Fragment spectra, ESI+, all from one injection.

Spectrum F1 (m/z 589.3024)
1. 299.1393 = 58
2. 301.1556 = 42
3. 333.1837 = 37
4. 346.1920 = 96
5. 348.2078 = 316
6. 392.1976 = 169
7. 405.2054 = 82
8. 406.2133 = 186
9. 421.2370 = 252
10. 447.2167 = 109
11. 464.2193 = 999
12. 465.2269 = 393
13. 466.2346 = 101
Ion C33H41N4O6+, likely [M+H]+ of C33H40N4O6; structure open. Class: Tetrapyrroles and derivatives. tR 11.7 min.
Annotated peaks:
  299.1393 = C17H19N2O3+
  301.1556 = C17H21N2O3+
  346.1920 = C22H24N3O+
  348.2078 = C22H26N3O+
  392.1976 = C23H26N3O3+
  406.2133 = C24H28N3O3+
  447.2167 = C28H31O5+
  464.2193 = C26H30N3O5+
  465.2269 = C28H33O6+
  466.2346 = C26H32N3O5+
Structure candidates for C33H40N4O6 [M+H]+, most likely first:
  0.13 CC=C1C(=CC2=NC(=Cc3[nH]c(CC4NC(=O)C(CC)=C4C)c(C)c3CCC(=O)O)C(CCC(=O)O)=C2C)NC(=O)C1C (in silico)
  0.87 other

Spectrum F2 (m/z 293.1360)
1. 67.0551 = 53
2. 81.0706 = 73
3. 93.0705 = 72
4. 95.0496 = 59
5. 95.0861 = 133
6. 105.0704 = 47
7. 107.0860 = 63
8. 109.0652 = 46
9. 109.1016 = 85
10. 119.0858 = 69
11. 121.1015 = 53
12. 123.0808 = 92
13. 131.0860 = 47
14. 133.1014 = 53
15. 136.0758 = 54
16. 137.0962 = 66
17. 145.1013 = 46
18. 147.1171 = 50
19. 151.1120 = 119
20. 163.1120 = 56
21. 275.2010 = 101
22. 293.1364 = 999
Ion C14H22NaO5+, likely [M+Na]+ of C14H22O5; structure open. tR 11.7 min.
Annotated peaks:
  67.0551 = C5H7+
  81.0706 = C6H9+
  93.0705 = C7H9+
  95.0496 = C6H7O+
  95.0861 = C7H11+
  105.0704 = C8H9+
  107.0860 = C8H11+
  109.0652 = C7H9O+
  109.1016 = C8H13+
  119.0858 = C9H11+
  121.1015 = C9H13+
  123.0808 = C8H11O+
  131.0860 = C10H11+
  133.1014 = C10H13+
  137.0962 = C9H13O+
  145.1013 = C11H13+
  147.1171 = C11H15+
  151.1120 = C10H15O+
  163.1120 = C11H15O+
  293.1364 = C14H22NaO5+ (precursor)

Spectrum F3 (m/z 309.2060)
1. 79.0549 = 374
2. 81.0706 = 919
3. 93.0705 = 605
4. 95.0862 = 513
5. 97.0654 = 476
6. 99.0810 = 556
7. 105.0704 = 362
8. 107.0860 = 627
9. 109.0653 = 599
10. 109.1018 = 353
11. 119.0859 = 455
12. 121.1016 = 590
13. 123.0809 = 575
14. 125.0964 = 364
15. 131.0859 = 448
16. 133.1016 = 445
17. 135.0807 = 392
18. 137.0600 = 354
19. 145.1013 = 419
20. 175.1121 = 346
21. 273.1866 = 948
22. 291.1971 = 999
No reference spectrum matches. No confident formula. Precursor loses H2O to 291.1971, 2 H2O to 273.1866. Low-mass fragments fit 145.1013 C11H13+, 133.1016 C10H13+, 131.0859 C10H11+, 121.1016 C9H13+, 119.0859 C9H11+, 109.1018 C8H13+, 107.0860 C8H11+, 105.0704 C8H9+, 99.0810 C6H11O+, 97.0654 C6H9O+, 95.0862 C7H11+, 93.0705 C7H9+, 81.0706 C6H9+, 79.0549 C6H7+. tR 11.7 min.

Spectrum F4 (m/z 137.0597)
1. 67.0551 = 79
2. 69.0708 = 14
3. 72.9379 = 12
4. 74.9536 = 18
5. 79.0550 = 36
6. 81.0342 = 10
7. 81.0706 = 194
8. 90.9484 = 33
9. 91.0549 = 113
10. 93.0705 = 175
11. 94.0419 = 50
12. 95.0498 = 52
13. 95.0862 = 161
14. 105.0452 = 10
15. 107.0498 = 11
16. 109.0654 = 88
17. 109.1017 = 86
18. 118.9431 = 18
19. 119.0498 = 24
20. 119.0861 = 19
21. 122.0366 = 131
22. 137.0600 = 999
Ion C8H9O2+, likely [M+H]+ of C8H8O2; structure open. tR 11.7 min.
Annotated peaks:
  67.0551 = C5H7+
  79.0550 = C6H7+
  81.0342 = C5H5O+
  81.0706 = C6H9+
  91.0549 = C7H7+
  93.0705 = C7H9+
  94.0419 = C6H6O+•
  95.0498 = C6H7O+
  107.0498 = C7H7O+
  109.0654 = C7H9O+
  119.0498 = C8H7O+
  122.0366 = C7H6O2+•
  137.0600 = C8H9O2+ (precursor)
Structure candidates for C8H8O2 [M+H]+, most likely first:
  0.09 Phenylacetic acid, O=C(O)Cc1ccccc1
  0.04 4-Hydroxyphenylacetaldehyde, O=CCc1ccc(O)cc1
  0.87 other

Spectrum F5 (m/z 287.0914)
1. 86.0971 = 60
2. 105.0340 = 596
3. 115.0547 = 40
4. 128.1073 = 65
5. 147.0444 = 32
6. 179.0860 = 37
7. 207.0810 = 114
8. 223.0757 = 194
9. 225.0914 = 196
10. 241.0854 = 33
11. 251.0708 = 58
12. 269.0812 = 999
Ion C16H15O5+, likely [M+H]+ of C16H14O5; structure open. tR 11.7 min.
Annotated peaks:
  105.0340 = C7H5O+
  115.0547 = C9H7+
  207.0810 = C15H11O+
  223.0757 = C15H11O2+
  225.0914 = C15H13O2+
  251.0708 = C16H11O3+
  269.0812 = C16H13O4+

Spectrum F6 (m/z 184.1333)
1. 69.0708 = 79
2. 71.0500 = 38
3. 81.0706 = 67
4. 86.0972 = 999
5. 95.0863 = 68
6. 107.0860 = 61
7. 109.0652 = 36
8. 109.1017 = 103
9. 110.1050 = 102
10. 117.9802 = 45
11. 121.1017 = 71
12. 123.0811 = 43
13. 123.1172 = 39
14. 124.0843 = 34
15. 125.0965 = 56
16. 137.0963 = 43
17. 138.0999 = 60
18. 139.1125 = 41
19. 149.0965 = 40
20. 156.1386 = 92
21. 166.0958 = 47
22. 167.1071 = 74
Ion C10H18NO2+, likely [M+H]+ of C10H17NO2; structure open. tR 11.6 min.
Annotated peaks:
  69.0708 = C5H9+
  81.0706 = C6H9+
  86.0972 = C5H12N+
  95.0863 = C7H11+
  107.0860 = C8H11+
  109.1017 = C8H13+
  121.1017 = C9H13+
  123.0811 = C8H11O+
  125.0965 = C8H13O+
  137.0963 = C9H13O+
  139.1125 = C9H15O+
  149.0965 = C10H13O+
  156.1386 = C9H18NO+
  167.1071 = C10H15O2+

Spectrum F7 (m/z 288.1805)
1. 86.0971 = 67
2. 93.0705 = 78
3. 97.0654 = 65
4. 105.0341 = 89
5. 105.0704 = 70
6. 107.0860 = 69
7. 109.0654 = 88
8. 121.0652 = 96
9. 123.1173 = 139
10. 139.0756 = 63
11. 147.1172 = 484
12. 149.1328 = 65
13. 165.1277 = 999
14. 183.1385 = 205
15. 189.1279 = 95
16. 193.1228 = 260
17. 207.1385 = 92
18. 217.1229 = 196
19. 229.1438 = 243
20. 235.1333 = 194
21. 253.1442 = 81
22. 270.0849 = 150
Ion formula probably C14H26NO5+. tR 11.7 min.
Annotated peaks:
  86.0971 = C5H12N+
  93.0705 = C7H9+
  97.0654 = C6H9O+
  105.0341 = C7H5O+
  105.0704 = C8H9+
  107.0860 = C8H11+
  109.0654 = C7H9O+
  121.0652 = C8H9O+
  123.1173 = C9H15+
  139.0756 = C8H11O2+
  147.1172 = C11H15+
  149.1328 = C11H17+
  165.1277 = C11H17O+
  183.1385 = C11H19O2+
  189.1279 = C13H17O+
  193.1228 = C12H17O2+
  207.1385 = C13H19O2+
  217.1229 = C14H17O2+
  229.1438 = C12H21O4+
  235.1333 = C14H19O3+
  253.1442 = C14H21O4+

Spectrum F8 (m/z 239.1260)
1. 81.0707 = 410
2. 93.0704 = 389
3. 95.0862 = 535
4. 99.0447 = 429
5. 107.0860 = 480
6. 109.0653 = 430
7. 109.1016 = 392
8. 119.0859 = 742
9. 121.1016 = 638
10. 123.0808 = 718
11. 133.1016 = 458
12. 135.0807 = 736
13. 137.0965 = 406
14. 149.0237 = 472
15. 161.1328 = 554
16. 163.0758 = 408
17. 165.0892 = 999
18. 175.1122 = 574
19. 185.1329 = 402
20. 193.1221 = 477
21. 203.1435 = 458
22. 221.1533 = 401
Ion formula probably C11H20NaO4+. tR 11.7 min.
Annotated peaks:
  81.0707 = C6H9+
  93.0704 = C7H9+
  95.0862 = C7H11+
  99.0447 = C5H7O2+
  107.0860 = C8H11+
  109.0653 = C7H9O+
  109.1016 = C8H13+
  119.0859 = C9H11+
  121.1016 = C9H13+
  123.0808 = C8H11O+
  133.1016 = C10H13+
  135.0807 = C9H11O+
  137.0965 = C9H13O+
  165.0892 = C8H14NaO2+
Structure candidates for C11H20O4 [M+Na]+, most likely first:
  0.25 Dimethyl azelate, COC(=O)CCCCCCCC(=O)OC
  0.75 other

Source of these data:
Organism: Mus musculus
Instrument: Q-Exactive
Study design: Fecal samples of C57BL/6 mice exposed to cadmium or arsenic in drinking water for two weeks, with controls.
This injection: method: nanoLC Q-Exactive positive DDA; time: 2 weeks exposure; strain: C57BL/6; medium: drinking water; material: feces
Dataset: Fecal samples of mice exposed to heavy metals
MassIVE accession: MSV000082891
